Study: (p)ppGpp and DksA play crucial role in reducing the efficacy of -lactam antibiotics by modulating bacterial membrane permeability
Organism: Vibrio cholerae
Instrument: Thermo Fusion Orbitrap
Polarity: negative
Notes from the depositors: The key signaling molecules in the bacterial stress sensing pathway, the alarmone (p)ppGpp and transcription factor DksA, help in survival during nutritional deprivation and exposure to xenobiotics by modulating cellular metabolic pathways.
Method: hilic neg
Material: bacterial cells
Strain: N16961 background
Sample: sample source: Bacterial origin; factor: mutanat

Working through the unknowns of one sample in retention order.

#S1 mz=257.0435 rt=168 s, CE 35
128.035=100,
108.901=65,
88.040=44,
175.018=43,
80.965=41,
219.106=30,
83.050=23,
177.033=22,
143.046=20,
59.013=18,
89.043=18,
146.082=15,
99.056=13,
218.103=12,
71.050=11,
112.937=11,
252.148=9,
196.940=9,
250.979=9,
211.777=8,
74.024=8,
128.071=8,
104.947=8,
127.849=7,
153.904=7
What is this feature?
Likely inorganic or metal-containing ion. This scan alone may not settle the call. The spectrum may be mixed.

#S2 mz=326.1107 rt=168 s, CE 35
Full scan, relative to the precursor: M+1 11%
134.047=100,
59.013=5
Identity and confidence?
[M+CH3COO]- of C10H13N5O4, probably Adenosine, Nc1ncnc2c1ncn2C1OC(CO)C(O)C1O. Likely class: Purine nucleosides.
Structure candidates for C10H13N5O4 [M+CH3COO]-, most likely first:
- Adenosine, Nc1ncnc2c1ncn2C1OC(CO)C(O)C1O: 72%
- not listed: 28%
Assigned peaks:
- 134.047: C5H4N5- deprotonated adenine
- 59.013: C2H3O2-

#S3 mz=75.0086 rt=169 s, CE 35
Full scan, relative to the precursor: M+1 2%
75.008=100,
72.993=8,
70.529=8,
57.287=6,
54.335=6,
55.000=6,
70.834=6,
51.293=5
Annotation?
Ion formula C2H3O3-; adduct and structure open. Possibly formed in the source.

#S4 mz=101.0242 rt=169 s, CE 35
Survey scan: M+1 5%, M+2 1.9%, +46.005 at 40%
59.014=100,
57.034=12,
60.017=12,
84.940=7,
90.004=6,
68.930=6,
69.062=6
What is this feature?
Ion formula C4H5O3-; adduct and structure open. This scan alone may not settle the call.
Assigned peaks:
- 59.014: C2H3O2- (C2H2O lost)
- 57.034: C3H5O- (CO2 lost)

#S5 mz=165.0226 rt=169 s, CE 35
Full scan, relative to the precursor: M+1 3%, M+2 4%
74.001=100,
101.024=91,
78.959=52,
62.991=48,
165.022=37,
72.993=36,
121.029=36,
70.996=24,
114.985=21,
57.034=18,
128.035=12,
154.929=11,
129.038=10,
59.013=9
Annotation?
Likely formula C5H10O4S ([M-H]-, ion C5H9O4S-).
Structure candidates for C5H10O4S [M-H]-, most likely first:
- 2-hydroxy-4-methylsulfinylbutanoic acid, CS(=O)CCC(O)C(=O)O: 13%
- not listed: 87%
Assigned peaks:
- 165.022: precursor
- 114.985: C4H3O2S- (CH6O2 lost)
- 101.024: C4H5O3- (CH4OS lost)
- 72.993: C2HO3- (C3H8OS lost)
- 70.996: C3H3S- (C2H6O4 lost)
- 62.991: CH3OS- (C4H6O3 lost)
- 59.013: C2H3O2- (C3H6O2S lost)
- 57.034: C3H5O- (C2H4O3S lost)

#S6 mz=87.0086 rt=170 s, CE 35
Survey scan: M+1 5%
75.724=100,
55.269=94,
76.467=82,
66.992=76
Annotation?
Tentative composition C3H3O3-. This ion alone may not settle the call. Some main peaks are unassigned, so the spectrum may be mixed.

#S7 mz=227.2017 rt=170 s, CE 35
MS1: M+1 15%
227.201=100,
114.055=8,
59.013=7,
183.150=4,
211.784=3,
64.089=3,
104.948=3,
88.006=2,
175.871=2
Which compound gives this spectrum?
Likely formula C14H28O2 ([M-H]-, ion C14H27O2-).

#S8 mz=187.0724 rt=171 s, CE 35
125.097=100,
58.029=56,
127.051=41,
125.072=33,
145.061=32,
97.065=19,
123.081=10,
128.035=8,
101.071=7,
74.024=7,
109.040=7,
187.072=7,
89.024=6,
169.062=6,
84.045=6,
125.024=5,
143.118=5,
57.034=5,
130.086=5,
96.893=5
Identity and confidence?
Ion formula C7H11N2O4-; adduct and structure open. The spectrum may be mixed.
Assigned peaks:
- 187.072: precursor
- 169.062: C7H9N2O3- (H2O lost)
- 145.061: C5H9N2O3- (C2H2O lost)
- 128.035: C5H6NO3- (C2H5NO lost)
- 127.051: C5H7N2O2- (C2H4O2 lost)
- 125.072: C6H9N2O- (CH2O3 lost)
- 125.024: C6H5O3- (CH6N2O lost)
- 109.040: C5H5N2O- (C2H6O3 lost)
- 101.071: C4H9N2O- (C3H2O3 lost)
- 97.065: C6H9O- (CH2N2O3 lost)
- 89.024: C3H5O3- (C4H6N2O lost)
- 84.045: C4H6NO- (C3H5NO3 lost)
- 74.024: C2H4NO2- (C5H7NO2 lost)
- 58.029: C2H4NO- (C5H7NO3 lost)
- 57.034: C3H5O- (C4H6N2O3 lost)

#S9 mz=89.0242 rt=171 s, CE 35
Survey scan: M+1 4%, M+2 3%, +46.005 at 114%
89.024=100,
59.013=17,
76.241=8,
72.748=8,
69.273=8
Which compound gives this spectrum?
Tentative composition C3H5O3-. This ion alone may not settle the call.

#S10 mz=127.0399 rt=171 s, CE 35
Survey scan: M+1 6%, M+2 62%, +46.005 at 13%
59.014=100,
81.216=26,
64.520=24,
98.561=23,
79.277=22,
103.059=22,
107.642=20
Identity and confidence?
Ion formula C6H7O3-; adduct and structure open. This scan alone may not settle the call. Some main peaks are unassigned, so the spectrum may be mixed.

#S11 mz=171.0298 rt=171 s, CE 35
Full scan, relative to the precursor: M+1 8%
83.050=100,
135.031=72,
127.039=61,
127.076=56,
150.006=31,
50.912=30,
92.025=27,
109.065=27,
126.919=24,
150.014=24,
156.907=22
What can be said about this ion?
Ion formula C7H7O5-; adduct and structure open.

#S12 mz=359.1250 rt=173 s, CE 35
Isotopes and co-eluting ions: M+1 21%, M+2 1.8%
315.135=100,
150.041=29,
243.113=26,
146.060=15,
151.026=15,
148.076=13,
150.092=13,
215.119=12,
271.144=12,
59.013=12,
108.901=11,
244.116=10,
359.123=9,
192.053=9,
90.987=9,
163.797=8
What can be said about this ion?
Tentative composition C18H19N2O6-. This scan alone may not settle the call.
Assigned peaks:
- 359.123: precursor
- 315.135: C17H19N2O4- (CO2 lost)
- 271.144: C16H19N2O2- (C2O4 lost)
- 243.113: C14H15N2O2- (C4H4O4 lost)
- 215.119: C13H15N2O- (C5H4O5 lost)
- 150.092: C9H12NO-
- 148.076: C9H10NO-
- 146.060: C9H8NO-
- 59.013: C2H3O2-

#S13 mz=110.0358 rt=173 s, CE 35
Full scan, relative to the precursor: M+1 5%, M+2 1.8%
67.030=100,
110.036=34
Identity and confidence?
Likely formula C4H5N3O ([M-H]-, ion C4H4N3O-). This scan alone may not settle the call.
Structure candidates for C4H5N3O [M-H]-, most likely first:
- Cytosine, N=c1ccnc(O)[nH]1: 13%
- Isocytosine, Nc1nc(=O)cc[nH]1: 6%
- not listed: 81%
Assigned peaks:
- 110.036: precursor
- 67.030: C3H3N2- (HNCO lost)

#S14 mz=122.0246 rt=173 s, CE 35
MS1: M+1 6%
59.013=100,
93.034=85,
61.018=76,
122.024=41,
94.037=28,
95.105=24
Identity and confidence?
Tentative composition C6H4NO2-. This scan alone may not settle the call.

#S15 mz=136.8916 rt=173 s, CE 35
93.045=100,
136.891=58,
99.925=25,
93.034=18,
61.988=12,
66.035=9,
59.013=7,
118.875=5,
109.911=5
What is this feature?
No confident formula. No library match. The spectrum may be mixed.
